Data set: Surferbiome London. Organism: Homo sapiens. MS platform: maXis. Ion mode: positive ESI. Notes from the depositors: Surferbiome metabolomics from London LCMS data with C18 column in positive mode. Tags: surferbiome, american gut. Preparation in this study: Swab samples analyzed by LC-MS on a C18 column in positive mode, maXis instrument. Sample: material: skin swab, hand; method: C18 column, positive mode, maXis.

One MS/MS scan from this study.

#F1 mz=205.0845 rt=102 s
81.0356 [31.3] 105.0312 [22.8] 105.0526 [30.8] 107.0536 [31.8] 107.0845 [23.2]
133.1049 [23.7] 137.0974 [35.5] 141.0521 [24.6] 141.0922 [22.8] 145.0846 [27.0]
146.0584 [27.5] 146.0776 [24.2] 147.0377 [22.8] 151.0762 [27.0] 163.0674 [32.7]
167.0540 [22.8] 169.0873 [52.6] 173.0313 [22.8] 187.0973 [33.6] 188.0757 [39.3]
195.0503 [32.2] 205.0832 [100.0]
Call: Best ion formula, uncertain: C10H14NaO3+. This ion alone may not settle the call. Much of the strong signal is not assigned to this ion.
